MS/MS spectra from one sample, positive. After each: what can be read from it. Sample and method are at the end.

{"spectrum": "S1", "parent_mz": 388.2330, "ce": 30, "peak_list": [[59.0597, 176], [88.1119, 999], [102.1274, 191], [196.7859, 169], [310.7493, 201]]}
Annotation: Tentative composition C19H34NO7+. This ion alone may not settle the call. Estimated probability 0.78. The spectrum may be mixed. Eluted at 6.5 min.
Assigned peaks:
- 102.1274 C6H16N+
- 88.1119 C5H14N+

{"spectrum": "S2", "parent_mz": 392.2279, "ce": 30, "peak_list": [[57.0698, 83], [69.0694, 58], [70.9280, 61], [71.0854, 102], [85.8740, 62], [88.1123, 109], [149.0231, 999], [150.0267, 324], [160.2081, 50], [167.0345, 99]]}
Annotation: Tentative composition C18H34NO8+. This ion alone may not settle the call. Estimated probability 0.59. The spectrum may be mixed. Eluted at 6.5 min.
Assigned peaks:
- 167.0345 C8H7O4+
- 149.0231 C8H5O3+
- 88.1123 C5H14N+
- 71.0854 C5H11+
- 69.0694 C5H9+
- 57.0698 C4H9+

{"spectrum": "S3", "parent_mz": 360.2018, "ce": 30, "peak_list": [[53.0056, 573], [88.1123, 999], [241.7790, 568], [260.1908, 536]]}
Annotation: Tentative composition C17H30NO7+. This ion alone may not settle the call. Some main peaks are unassigned, so the spectrum may be mixed. The spectrum may be mixed. Eluted at 6.5 min.

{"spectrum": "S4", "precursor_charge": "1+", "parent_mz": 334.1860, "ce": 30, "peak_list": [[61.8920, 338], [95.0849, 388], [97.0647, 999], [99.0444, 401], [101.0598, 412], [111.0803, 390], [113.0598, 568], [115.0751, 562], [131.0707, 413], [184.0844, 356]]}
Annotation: C15H28NO7+; most likely C15H24O7 as [M+NH4]+. No structure assigned. Estimated probability 0.78. Eluted at 6.5 min.
Assigned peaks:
- 131.0707 C6H11O3+
- 115.0751 C6H11O2+
- 113.0598 C6H9O2+
- 111.0803 C7H11O+
- 101.0598 C5H9O2+
- 99.0444 C5H7O2+
- 97.0647 C6H9O+
- 95.0849 C7H11+

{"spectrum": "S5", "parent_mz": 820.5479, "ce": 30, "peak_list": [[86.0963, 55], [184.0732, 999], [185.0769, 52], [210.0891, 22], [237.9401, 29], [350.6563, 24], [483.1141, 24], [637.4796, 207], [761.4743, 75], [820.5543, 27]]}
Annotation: Probably PC 38:7;O, C46H78NO9P, as [M+H]+. Estimated probability 0.86. Eluted at 6.5 min.
Assigned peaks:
- 820.5543 precursor
- 761.4743 C43H70O9P+ (loss of C3H9N)
- 637.4796 C34H70O8P+
- 184.0732 C5H15NO4P+
- 86.0963 C5H12N+

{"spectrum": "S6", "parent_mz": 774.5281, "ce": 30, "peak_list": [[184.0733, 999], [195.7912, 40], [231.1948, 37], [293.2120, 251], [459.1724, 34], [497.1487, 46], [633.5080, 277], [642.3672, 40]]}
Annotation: Tentative composition C41H77NO10P+. This scan alone may not settle the call. Estimated probability 0.70. Eluted at 6.5 min.
Assigned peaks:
- 633.5080 C39H69O6+
- 184.0733 C5H15NO4P+

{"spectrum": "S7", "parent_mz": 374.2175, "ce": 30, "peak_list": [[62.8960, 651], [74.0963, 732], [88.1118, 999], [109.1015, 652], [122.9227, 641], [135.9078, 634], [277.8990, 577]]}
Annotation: Tentative composition C18H32NO7+. This scan alone may not settle the call. Some main peaks are unassigned, so the spectrum may be mixed. The spectrum may be mixed. Eluted at 6.5 min.

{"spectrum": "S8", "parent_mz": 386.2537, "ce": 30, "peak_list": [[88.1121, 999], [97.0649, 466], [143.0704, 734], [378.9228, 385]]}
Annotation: Tentative composition C20H36NO6+. Estimated probability 0.88. The spectrum may be mixed. Eluted at 6.5 min.
Chance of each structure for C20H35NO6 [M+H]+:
- 0.12 CCCCCCCCNC(=O)C1OC2OC(C)(C)OC2C2OC(C)(C)OC12
- 0.88 none of these
Assigned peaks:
- 143.0704 C7H11O3+
- 97.0649 C6H9O+
- 88.1121 C5H14N+

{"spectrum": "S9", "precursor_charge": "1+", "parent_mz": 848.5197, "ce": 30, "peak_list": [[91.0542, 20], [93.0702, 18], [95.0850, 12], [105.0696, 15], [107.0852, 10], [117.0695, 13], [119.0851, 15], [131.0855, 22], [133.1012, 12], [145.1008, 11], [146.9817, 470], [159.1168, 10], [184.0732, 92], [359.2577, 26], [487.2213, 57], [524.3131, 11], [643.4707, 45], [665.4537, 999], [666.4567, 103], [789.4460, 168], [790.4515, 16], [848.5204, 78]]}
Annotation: Probably PC 40:10, C48H76NO8P, as [M+Na]+. Estimated probability 0.75. Eluted at 6.5 min.
Assigned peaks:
- 848.5204 precursor
- 789.4460 C45H67NaO8P+ (loss of C3H9N)
- 643.4707 C43H63O4+
- 487.2213 C25H37NaO6P+
- 146.9817 C2H5NaO4P+

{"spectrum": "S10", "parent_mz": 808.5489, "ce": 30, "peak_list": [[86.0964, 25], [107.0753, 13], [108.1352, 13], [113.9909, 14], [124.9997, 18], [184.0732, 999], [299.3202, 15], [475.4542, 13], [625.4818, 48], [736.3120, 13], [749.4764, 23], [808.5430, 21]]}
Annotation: Tentative composition C45H79NO9P+. Eluted at 6.5 min.
Assigned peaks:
- 808.5430 precursor
- 625.4818 C40H65O5+
- 184.0732 C5H15NO4P+

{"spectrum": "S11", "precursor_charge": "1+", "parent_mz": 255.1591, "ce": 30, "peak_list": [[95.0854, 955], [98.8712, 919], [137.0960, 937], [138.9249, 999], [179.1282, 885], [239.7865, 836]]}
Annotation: Composition C14H23O4+; not identified further. This scan alone may not settle the call. Estimated probability 0.92. The spectrum may be mixed. Eluted at 6.5 min.
Assigned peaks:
- 179.1282 C8H19O4+ (loss of C6H4)
- 137.0960 C9H13O+
- 95.0854 C7H11+

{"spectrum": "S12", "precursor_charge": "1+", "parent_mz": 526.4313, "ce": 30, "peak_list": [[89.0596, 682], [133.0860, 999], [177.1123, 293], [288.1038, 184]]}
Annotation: C27H60NO8+; most likely C27H56O8 as [M+NH4]+. No structure assigned. Estimated probability 0.72. Eluted at 6.5 min.

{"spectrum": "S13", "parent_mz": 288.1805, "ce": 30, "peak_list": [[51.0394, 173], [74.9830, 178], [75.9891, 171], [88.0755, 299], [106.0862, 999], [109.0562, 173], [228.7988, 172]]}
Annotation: Tentative composition C14H26NO5+. Estimated probability 0.65. The spectrum may be mixed. Eluted at 6.5 min.
Assigned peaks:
- 106.0862 C4H12NO2+
- 88.0755 C4H10NO+

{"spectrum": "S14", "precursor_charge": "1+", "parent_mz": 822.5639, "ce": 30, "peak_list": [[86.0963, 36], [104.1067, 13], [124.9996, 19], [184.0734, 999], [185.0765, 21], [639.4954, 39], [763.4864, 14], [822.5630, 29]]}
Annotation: C46H81NO9P+; most likely C46H80NO9P as [M+H]+. No structure assigned. Estimated probability 0.89. Eluted at 6.5 min.
Assigned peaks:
- 822.5630 precursor
- 184.0734 C5H15NO4P+

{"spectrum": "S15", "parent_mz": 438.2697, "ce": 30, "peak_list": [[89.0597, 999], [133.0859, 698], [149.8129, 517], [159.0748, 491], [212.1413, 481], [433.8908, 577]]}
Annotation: Tentative composition C20H40NO9+. This ion alone may not settle the call. Estimated probability 0.60. The spectrum may be mixed. Eluted at 6.5 min.
Assigned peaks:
- 133.0859 C6H13O3+
- 89.0597 C4H9O2+

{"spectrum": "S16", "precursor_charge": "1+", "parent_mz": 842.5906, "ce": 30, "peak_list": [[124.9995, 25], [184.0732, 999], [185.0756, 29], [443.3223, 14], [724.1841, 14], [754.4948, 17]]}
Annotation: C46H85NO10P+; most likely C46H84NO10P as [M+H]+. No structure assigned. Likely class: Glycerophospholipids. Estimated probability 0.84. Eluted at 6.5 min.
Assigned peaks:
- 184.0732 C5H15NO4P+

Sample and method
Sample origin: Caenorhabditis elegans
Acquired on: Thermo Orbitrap ID-X Tribrid
Medium: NGM plates with OP50, 51 mM NaCl
Material: whole worms (day 1 adults)
Method: positive mode lipidomics, C18
Genotype: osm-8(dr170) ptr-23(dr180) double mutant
Time: day 1 adult
Sample metadata: sample source: C.Elegans tissue
Project: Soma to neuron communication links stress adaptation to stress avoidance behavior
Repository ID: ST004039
